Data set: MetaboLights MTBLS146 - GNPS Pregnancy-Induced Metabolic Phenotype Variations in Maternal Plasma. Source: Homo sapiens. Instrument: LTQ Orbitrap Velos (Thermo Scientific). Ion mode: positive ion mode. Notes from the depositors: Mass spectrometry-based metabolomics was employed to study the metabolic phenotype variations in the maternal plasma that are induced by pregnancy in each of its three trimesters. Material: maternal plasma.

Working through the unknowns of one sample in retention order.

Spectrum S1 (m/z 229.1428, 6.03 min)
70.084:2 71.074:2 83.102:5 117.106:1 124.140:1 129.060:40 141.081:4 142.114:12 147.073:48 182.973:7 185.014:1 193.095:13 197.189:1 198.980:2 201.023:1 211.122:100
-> Tentative composition C12H21O4+. This scan alone may not settle the call. Some main peaks are unassigned, so the spectrum may be mixed.

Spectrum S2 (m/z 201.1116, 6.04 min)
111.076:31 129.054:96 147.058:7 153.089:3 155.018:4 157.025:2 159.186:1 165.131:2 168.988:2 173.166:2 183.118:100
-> Tentative composition C10H17O4+. This scan alone may not settle the call. Some main peaks are unassigned, so the spectrum may be mixed.

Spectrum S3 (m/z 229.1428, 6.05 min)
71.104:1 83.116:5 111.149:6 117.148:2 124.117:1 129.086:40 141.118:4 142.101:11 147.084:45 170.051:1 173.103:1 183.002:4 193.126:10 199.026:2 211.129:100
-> Tentative composition C12H21O4+. This scan alone may not settle the call. Some main peaks are unassigned, so the spectrum may be mixed.

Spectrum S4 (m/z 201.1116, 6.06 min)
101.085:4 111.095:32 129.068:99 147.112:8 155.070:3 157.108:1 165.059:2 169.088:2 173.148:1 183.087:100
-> Tentative composition C10H17O4+. This scan alone may not settle the call. Some main peaks are unassigned, so the spectrum may be mixed.

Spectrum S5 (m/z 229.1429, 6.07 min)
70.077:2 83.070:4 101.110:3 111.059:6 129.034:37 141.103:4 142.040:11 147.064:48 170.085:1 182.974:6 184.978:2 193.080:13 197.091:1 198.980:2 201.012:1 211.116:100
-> Composition C12H21O4+; not identified further. This scan alone may not settle the call. Some main peaks are unassigned, so the spectrum may be mixed.

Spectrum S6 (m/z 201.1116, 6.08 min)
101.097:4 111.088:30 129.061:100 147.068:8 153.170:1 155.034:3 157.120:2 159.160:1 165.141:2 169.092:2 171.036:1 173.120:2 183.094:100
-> Tentative composition C10H17O4+. This scan alone may not settle the call. Some main peaks are unassigned, so the spectrum may be mixed.

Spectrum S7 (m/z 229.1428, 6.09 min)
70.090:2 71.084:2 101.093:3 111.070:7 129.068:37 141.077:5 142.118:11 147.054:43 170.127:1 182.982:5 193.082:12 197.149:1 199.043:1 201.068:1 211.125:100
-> Tentative composition C12H21O4+. This scan alone may not settle the call. Some main peaks are unassigned, so the spectrum may be mixed.

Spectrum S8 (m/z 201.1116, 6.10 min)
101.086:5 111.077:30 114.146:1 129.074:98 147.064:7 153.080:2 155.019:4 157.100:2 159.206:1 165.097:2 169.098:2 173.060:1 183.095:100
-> Tentative composition C10H17O4+. This scan alone may not settle the call. Some main peaks are unassigned, so the spectrum may be mixed.

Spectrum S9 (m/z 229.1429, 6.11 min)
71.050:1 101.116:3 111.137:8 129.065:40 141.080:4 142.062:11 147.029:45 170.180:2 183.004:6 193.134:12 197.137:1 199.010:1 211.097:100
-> Tentative composition C12H21O4+. This scan alone may not settle the call. Some main peaks are unassigned, so the spectrum may be mixed.

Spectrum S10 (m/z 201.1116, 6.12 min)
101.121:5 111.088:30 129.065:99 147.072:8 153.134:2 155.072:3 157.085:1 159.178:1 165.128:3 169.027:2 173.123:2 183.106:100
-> Tentative composition C10H17O4+. This scan alone may not settle the call. Some main peaks are unassigned, so the spectrum may be mixed.

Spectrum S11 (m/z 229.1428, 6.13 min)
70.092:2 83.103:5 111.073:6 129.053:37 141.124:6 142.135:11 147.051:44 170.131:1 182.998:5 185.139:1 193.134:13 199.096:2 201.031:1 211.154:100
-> Tentative composition C12H21O4+. This scan alone may not settle the call. Some main peaks are unassigned, so the spectrum may be mixed.

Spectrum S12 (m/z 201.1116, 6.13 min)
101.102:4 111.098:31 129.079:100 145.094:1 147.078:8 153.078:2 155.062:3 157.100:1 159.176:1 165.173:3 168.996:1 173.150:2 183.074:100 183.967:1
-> Tentative composition C10H17O4+. This scan alone may not settle the call. Some main peaks are unassigned, so the spectrum may be mixed.

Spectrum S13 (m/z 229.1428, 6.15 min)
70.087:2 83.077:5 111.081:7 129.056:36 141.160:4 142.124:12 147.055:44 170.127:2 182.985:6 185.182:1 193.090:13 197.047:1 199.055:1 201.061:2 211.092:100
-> Tentative composition C12H21O4+. This scan alone may not settle the call. Some main peaks are unassigned, so the spectrum may be mixed.

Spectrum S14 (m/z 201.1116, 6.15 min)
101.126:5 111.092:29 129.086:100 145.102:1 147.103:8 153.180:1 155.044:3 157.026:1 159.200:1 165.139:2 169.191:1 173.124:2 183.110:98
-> Tentative composition C10H17O4+. This scan alone may not settle the call. Some main peaks are unassigned, so the spectrum may be mixed.

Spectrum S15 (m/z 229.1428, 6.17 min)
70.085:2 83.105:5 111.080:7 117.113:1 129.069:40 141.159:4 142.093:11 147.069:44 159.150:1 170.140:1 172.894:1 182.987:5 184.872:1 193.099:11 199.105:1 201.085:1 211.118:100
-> Tentative composition C12H21O4+. This scan alone may not settle the call. Some main peaks are unassigned, so the spectrum may be mixed.

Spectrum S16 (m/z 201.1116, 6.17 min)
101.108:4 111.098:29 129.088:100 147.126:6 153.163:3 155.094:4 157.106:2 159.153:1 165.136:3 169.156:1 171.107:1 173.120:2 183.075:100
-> Tentative composition C10H17O4+. This scan alone may not settle the call. Some main peaks are unassigned, so the spectrum may be mixed.

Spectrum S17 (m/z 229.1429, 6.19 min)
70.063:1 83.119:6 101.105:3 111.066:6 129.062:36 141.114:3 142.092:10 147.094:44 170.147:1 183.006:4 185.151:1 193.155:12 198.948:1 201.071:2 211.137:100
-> Tentative composition C12H21O4+. This scan alone may not settle the call. Some main peaks are unassigned, so the spectrum may be mixed.

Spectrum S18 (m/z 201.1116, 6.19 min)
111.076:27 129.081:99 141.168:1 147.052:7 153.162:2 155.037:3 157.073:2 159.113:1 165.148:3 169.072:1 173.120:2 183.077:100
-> Tentative composition C10H17O4+. This scan alone may not settle the call. Some main peaks are unassigned, so the spectrum may be mixed.

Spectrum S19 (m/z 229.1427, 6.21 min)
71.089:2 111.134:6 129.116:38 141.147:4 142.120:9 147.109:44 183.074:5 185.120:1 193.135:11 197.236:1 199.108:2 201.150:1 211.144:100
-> Tentative composition C12H21O4+. This scan alone may not settle the call. Some main peaks are unassigned, so the spectrum may be mixed.
